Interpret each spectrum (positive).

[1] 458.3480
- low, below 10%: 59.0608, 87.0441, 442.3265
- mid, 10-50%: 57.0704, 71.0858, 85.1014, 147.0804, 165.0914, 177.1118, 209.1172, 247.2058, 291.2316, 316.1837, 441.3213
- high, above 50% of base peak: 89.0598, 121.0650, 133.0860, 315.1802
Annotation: Losses from the precursor: NH3 to 441.3213. [M+NH4]+ of C25H44O6; a weak lead is CCCCCCCCCc1ccc(OCCOCCOCCOCCOCCO)cc1 or something close to it. Likely class: Benzene and substituted derivatives. Confidence 0.51. RT = 325 s.
Ranked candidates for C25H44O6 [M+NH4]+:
CCCCCCC(C)(C)c1ccc(OCCOCCOCCOCCOCCO)cc1 28%
CCCCCCCCCc1ccc(OCCOCCOCCOCCOCCO)cc1 14%
other 58%

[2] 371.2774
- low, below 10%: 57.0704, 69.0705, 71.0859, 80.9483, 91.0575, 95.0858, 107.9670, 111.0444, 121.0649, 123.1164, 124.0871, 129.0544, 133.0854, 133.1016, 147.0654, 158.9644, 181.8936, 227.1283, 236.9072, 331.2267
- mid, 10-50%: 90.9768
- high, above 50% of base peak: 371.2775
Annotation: Ion formula probably C21H39O5+. A better scan would help confirm this. RT = 323 s

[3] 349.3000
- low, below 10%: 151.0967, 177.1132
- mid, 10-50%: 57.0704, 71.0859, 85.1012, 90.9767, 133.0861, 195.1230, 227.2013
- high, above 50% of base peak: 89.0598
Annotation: Fragments with one fitting formula: 89.0598 C4H9O2+, 85.1012 C6H13+, 71.0859 C5H11+, 57.0704 C4H9+. Possible markers: 89.0598 (polyethylene glycol unit). RT = 323 s

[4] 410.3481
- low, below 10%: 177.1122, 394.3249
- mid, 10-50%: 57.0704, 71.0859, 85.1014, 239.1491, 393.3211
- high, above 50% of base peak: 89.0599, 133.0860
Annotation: Losses from the precursor: NH3 to 393.3211. [M+NH4]+ of C21H44O6; a weak lead is 2-[2-[2-[2-(2-undecoxyethoxy)ethoxy]ethoxy]ethoxy]ethanol, CCCCCCCCCCCOCCOCCOCCOCCOCCO or something close to it. Likely class: Organooxygen compounds. Confidence 0.65. RT = 322 s.
Ranked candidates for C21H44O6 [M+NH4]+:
2-[2-[2-[2-(2-undecoxyethoxy)ethoxy]ethoxy]ethoxy]ethanol, CCCCCCCCCCCOCCOCCOCCOCCOCCO 65%
CC(C)CCCCCCCCOCCOCCOCCOCCOCCO 5%
other 30%

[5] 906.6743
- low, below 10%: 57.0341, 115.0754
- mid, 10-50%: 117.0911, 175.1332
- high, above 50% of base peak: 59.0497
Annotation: [M+NH4]+ of C45H92O16, probably CC(O)COC(C)COC(C)COC(C)COC(C)COC(C)COC(C)COC(C)COC(C)COC(C)COC(C)COC(C)COC(C)COC(C)COC(C)CO. Likely class: Organooxygen compounds. Confidence 0.78. RT = 321 s.
Ranked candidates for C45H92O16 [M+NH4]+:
CC(O)COC(C)COC(C)COC(C)COC(C)COC(C)COC(C)COC(C)COC(C)COC(C)COC(C)COC(C)COC(C)COC(C)COC(C)CO 78%
other 22%

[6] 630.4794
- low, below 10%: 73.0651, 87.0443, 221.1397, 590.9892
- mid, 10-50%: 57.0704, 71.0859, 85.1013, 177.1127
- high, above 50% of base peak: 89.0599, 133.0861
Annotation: [M+NH4]+ of C31H64O11; a weak lead is CCCCCCCCCCCOCCOCCOCCOCCOCCOCCOCCOCCOCCOCCO or something close to it. Likely class: Organooxygen compounds. Confidence 0.60. RT = 320 s.
Ranked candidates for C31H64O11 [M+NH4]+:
CCCCCCCCCCCOCCOCCOCCOCCOCCOCCOCCOCCOCCOCCO 60%
other 40%

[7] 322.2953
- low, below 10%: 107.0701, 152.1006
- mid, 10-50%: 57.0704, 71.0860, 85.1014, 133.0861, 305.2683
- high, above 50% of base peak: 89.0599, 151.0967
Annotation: Losses from the precursor: NH3 to 305.2683. Likely 2-[2-(2-undecoxyethoxy)ethoxy]ethanol, CCCCCCCCCCCOCCOCCOCCO or a close isomer (C17H36O4, [M+NH4]+). Likely class: Organooxygen compounds. Confidence 0.72. RT = 322 s.
Ranked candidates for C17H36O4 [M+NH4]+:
2-[2-(2-undecoxyethoxy)ethoxy]ethanol, CCCCCCCCCCCOCCOCCOCCO 72%
other 28%

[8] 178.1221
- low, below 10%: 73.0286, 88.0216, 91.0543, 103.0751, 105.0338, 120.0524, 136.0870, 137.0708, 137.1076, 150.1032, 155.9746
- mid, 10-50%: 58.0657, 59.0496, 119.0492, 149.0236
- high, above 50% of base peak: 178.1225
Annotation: Losses from the precursor: C3H9N to 119.0492. [M]+ of C11H16NO; best candidate, uncertain: trimethyl(phenacyl)azanium, C[N+](C)(C)CC(=O)c1ccccc1. Confidence 0.57. RT = 319 s.
Ranked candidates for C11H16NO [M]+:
trimethyl(phenacyl)azanium, C[N+](C)(C)CC(=O)c1ccccc1 57%
other 43%

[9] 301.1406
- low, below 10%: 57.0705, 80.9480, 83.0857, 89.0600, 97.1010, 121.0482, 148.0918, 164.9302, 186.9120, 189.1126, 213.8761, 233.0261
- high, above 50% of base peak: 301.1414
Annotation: The ion is C16H22NaO4+. This ion alone may not settle the call. RT = 321 s

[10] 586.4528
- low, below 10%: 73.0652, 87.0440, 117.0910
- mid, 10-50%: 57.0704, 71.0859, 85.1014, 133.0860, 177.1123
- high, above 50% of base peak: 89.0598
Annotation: [M+NH4]+ of C29H60O10; a weak lead is CCCCCCCCCCCOCCOCCOCCOCCOCCOCCOCCOCCOCCO or something close to it. Likely class: Organooxygen compounds. Confidence 0.52. RT = 320 s.
Ranked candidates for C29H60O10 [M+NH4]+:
CCCCCCCCCCCOCCOCCOCCOCCOCCOCCOCCOCCOCCO 52%
other 48%

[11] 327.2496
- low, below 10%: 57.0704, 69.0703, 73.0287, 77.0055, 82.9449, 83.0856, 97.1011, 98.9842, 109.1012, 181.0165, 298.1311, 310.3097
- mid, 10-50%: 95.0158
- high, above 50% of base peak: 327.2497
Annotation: The ion is C17H36NaO4+. This ion alone may not settle the call. RT = 323 s

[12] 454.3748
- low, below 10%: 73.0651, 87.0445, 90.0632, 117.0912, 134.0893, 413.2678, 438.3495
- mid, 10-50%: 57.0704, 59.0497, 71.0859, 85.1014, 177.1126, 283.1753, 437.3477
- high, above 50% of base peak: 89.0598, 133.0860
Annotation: Losses from the precursor: NH3 to 437.3477. [M+NH4]+ of C23H48O7; a weak lead is CCCCCCCCCCCOCCOCCOCCOCCOCCOCCO or something close to it. Likely class: Organooxygen compounds. Confidence 0.67. RT = 322 s.
Ranked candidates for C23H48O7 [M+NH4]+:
CCCCCCCCCCCOCCOCCOCCOCCOCCOCCO 67%
other 33%

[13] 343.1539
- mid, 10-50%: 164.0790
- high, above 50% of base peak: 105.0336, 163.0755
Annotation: [M+H]+ of C20H22O5; best candidate, uncertain: Di(propylene glycol) dibenzoate, CC(COCC(C)OC(=O)c1ccccc1)OC(=O)c1ccccc1. Likely class: Benzene and substituted derivatives. Confidence 0.61. RT = 317 s.
Ranked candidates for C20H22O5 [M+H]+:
Di(propylene glycol) dibenzoate, CC(COCC(C)OC(=O)c1ccccc1)OC(=O)c1ccccc1 61%
2-(2-benzoyloxypropoxy)propyl benzoate, CC(COC(=O)c1ccccc1)OCC(C)OC(=O)c1ccccc1 11%
3-(3-benzoyloxypropoxy)propyl benzoate, O=C(OCCCOCCCOC(=O)c1ccccc1)c1ccccc1 10%
2-(1-benzoyloxypropan-2-yloxy)propyl benzoate, CC(COC(=O)c1ccccc1)OC(C)COC(=O)c1ccccc1 9%
other 9%

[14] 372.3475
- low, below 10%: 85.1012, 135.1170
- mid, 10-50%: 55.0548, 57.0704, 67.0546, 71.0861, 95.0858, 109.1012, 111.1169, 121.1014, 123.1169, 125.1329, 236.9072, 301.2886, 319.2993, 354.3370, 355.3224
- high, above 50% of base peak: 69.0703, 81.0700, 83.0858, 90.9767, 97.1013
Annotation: Losses from the precursor: NH3 to 355.3224, H2O to 354.3370. The ion is C22H46NO3+. Confidence 0.99. RT = 318 s

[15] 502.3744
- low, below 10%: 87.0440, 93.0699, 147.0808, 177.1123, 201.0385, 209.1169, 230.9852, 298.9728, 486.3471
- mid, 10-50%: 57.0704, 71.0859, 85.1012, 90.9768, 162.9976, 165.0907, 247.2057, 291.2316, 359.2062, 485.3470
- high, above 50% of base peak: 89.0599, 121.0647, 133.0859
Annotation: Losses from the precursor: NH3 to 485.3470. [M+NH4]+ of C27H48O7; a weak lead is CCCCCCCCCc1ccc(OCCOCCOCCOCCOCCOCCO)cc1 or something close to it. Likely class: Benzene and substituted derivatives. Confidence 0.51. RT = 325 s.
Ranked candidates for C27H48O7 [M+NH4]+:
CCCCCCC(C)(C)c1ccc(OCCOCCOCCOCCOCCOCCO)cc1 21%
CCCCCCCCCc1ccc(OCCOCCOCCOCCOCCOCCO)cc1 14%
other 65%

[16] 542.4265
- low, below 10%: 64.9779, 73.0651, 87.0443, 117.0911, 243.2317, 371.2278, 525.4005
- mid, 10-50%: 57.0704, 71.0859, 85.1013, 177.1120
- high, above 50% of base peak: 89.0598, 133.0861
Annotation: [M+NH4]+ of C27H56O9; a weak lead is CCCCCCCCCCCOCCOCCOCCOCCOCCOCCOCCOCCO or something close to it. Likely class: Organooxygen compounds. Confidence 0.60. RT = 321 s.
Ranked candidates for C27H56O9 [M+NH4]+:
CCCCCCCCCCCOCCOCCOCCOCCOCCOCCOCCOCCO 60%
other 40%

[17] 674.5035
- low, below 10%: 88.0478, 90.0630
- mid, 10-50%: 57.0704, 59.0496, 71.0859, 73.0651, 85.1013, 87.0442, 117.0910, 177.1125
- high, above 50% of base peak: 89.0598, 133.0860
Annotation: [M+NH4]+ of C33H68O12; a weak lead is CCCCCCCCCCCOCCOCCOCCOCCOCCOCCOCCOCCOCCOCCOCCO or something close to it. Confidence 0.65. RT = 319 s.
Ranked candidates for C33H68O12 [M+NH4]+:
CCCCCCCCCCCOCCOCCOCCOCCOCCOCCOCCOCCOCCOCCOCCO 65%
other 35%

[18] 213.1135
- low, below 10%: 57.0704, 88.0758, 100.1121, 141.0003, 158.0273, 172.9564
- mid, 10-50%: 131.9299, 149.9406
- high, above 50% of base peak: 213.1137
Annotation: Likely inorganic or metal-containing ion. Confidence 0.80. RT = 325 s

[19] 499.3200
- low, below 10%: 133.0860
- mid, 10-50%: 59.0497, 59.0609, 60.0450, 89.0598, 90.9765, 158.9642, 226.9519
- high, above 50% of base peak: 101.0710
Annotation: Ion formula probably C29H48KO4+. This ion alone may not settle the call. Much of the strong signal is not assigned to this ion. RT = 318 s

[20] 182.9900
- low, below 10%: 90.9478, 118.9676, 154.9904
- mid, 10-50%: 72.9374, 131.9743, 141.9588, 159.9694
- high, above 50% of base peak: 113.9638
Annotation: Likely inorganic or metal-containing ion. Confidence 0.80. RT = 319 s

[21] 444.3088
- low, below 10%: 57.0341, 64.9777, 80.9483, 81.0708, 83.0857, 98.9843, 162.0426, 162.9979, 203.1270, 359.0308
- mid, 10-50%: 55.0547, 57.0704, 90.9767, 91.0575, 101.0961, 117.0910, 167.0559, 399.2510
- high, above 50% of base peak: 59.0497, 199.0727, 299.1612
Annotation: Losses from the precursor: C2H7N to 399.2510. C20H47NO7P+; most likely C20H43O7P as [M+NH4]+. No structure assigned. Confidence 0.83. RT = 319 s

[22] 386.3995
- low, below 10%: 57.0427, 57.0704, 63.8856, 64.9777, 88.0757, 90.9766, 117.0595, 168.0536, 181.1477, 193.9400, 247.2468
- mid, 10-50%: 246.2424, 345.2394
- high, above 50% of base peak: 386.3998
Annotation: Ion formula probably C24H52NO2+. RT = 323 s

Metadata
Mass spectrometer: Q Exactive
Study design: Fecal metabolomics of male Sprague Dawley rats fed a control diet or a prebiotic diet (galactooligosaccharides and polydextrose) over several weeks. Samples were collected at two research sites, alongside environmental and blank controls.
This injection: run type: standard; material: sulfa drug standard mix (sulfamethazine, sulfamethizole, sulfachloropyridazine, amitriptyline, coumarin 314)
Project: ONR RatStudy
Repository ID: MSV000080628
